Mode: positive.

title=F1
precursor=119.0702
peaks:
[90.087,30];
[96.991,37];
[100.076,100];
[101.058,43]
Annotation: C5H11O3+; most likely C5H10O3 as [M+H]+. No structure assigned. Elutes at 0.5 min.

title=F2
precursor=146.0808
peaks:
[86.059,100] C4H8NO+;
[87.044,3];
[87.061,3];
[104.070,5] C4H10NO2+;
[128.069,14] C6H10NO2+;
[146.079,13] C6H12NO3+ (precursor)
Annotation: C6H12NO3+; most likely C6H11NO3 as [M+H]+. No structure assigned. A better scan would help confirm this. Elutes at 0.5 min.
Chance of each structure for C6H11NO3 [M+H]+: 4-acetamidobutanoate, CC(=O)NCCCC(=O)O: 0.48; CC(=O)C=C(O)NCCO: 0.03; not listed: 0.49

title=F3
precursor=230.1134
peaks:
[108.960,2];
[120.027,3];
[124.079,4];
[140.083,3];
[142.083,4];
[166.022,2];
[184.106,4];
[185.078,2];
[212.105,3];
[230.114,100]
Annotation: Ion formula probably C9H16N3O4+. This spectrum alone may not be enough to confirm it. Elutes at 0.5 min.

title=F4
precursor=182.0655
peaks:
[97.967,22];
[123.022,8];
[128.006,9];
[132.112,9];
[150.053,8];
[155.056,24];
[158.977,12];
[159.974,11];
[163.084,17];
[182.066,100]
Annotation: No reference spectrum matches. No formula scored well. Elutes at 0.6 min.

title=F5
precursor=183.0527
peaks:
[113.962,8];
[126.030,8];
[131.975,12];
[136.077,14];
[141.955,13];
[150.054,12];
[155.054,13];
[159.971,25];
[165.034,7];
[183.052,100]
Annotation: Reads as inorganic or metal-containing ion. A better scan would help confirm this. Elutes at 0.6 min.

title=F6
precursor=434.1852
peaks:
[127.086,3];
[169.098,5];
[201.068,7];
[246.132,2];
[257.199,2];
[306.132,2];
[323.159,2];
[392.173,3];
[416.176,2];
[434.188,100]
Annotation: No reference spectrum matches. Formula candidates: C21H29N3O5P+, score 0.10. Losses from the precursor: C2H2O to 392.173. Fragments with one fitting formula: 127.086 C6H11N2O+. Elutes at 0.6 min.

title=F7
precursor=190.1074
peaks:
[84.058,7];
[85.063,21];
[86.096,5] C5H12N+;
[102.091,16] C5H12NO+;
[126.091,15] C7H12NO+;
[137.060,8] C8H9O2+;
[144.102,100] C7H14NO2+;
[144.135,6];
[148.099,14];
[190.106,47] C8H16NO4+ (precursor)
Annotation: The ion is C8H16NO4+. Class: Carboxylic acids and derivatives. A better scan would help confirm this. Elutes at 0.6 min.

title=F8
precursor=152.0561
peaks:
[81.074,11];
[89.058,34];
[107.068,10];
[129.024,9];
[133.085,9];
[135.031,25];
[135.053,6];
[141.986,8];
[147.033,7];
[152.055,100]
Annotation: The ion is C5H6N5O+. A better scan would help confirm this. Elutes at 0.6 min.

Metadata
Species: Homo sapiens
MS platform: maXis impact HD
Preparation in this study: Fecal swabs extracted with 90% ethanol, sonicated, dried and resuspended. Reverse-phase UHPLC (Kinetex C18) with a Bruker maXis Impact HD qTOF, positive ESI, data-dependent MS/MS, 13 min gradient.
Material: stool (fecal swab)
Method: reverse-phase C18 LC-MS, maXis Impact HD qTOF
Extract: 90% ethanol-water
Dataset: American Gut Phase 1 - Metabolomics
Repository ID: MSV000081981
